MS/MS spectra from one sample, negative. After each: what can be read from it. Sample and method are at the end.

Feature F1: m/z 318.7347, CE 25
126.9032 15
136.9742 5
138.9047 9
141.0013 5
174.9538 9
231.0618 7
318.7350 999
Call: Reads as inorganic or metal-containing ion. Retention time: 7.0 min.

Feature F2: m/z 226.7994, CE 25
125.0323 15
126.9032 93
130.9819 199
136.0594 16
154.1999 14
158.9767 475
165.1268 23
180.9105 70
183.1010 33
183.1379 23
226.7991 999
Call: Reads as inorganic or metal-containing ion. The spectrum may be mixed. Retention time: 6.9 min.

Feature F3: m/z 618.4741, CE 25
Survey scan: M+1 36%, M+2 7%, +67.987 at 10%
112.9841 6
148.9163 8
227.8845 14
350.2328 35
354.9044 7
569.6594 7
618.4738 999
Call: Best ion formula, uncertain: C34H68NO6S-. Retention time: 7.0 min.

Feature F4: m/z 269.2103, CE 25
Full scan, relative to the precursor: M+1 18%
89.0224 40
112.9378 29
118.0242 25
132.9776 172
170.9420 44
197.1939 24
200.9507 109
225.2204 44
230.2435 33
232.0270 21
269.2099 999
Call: Mass differences fit CO2 to 225.2204. Best ion formula, uncertain: C16H29O3-. A better scan would help confirm this. Retention time: 7.0 min.

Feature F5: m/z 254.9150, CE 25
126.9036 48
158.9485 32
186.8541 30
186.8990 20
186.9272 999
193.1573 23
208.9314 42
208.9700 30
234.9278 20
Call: Reads as inorganic or metal-containing ion. The spectrum may be mixed. Retention time: 6.9 min.

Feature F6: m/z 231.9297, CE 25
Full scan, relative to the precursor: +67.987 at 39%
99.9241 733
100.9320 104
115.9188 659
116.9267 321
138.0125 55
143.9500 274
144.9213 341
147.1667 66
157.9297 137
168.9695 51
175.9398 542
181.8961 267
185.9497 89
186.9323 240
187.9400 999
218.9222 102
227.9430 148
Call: Reads as inorganic or metal-containing ion. Retention time: 7.0 min.

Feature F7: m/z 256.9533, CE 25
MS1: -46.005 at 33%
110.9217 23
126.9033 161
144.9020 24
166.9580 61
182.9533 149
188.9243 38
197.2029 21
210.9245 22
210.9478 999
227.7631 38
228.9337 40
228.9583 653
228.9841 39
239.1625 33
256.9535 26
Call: Reads as inorganic or metal-containing ion. Retention time: 7.1 min.

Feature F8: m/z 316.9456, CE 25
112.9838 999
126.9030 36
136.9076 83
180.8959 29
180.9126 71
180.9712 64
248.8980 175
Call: Reads as inorganic or metal-containing ion. The spectrum may be mixed. Retention time: 7.1 min.

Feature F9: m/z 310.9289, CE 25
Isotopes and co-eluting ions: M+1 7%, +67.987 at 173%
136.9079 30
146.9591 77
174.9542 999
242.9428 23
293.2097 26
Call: Reads as inorganic or metal-containing ion. Retention time: 7.0 min.

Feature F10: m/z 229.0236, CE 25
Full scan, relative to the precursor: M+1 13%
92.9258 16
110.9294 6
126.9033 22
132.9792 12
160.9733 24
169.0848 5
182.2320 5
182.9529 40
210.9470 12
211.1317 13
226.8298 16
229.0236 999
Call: Reads as inorganic or metal-containing ion. Retention time: 7.0 min.

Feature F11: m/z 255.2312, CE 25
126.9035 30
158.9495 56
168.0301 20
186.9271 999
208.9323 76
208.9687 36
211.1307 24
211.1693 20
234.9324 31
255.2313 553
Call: Reads as inorganic or metal-containing ion. The spectrum may be mixed. Retention time: 7.0 min.

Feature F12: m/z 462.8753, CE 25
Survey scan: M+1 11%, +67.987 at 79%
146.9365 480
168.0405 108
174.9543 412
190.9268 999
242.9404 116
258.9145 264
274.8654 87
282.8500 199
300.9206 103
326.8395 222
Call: Reads as inorganic or metal-containing ion. Retention time: 6.9 min.

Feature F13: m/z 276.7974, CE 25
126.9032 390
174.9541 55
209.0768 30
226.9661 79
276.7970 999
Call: Reads as inorganic or metal-containing ion. A better scan would help confirm this. Retention time: 7.1 min.

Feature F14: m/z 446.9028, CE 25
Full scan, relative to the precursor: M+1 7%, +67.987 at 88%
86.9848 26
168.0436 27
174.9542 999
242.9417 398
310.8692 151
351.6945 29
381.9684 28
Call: Reads as inorganic or metal-containing ion. Retention time: 7.0 min.

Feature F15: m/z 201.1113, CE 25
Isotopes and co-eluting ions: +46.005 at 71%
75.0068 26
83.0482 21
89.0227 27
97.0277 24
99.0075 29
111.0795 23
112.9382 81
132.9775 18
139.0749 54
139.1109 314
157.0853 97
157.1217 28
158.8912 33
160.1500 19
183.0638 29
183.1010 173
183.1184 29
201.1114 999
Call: Mass differences fit H2O to 183.1010. Assigned ions: 183.1010 C10H15O3-, 157.0853 C8H13O3-, 139.1109 C9H15O-. Best ion formula, uncertain: C10H17O4-. Retention time: 6.9 min.

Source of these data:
Organism: Mus musculus
Mass spectrometer: Thermo Q Exactive Plus Orbitrap
Preparation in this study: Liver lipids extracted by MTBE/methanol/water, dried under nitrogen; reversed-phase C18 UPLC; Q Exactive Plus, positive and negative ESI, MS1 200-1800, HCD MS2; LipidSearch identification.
Treatment: high-fat diet
Genotype: LBP overexpression knock-in (LBP KI/KI)
Time: 16 weeks
Material: liver
Method: negative mode, reversed phase C18
Study: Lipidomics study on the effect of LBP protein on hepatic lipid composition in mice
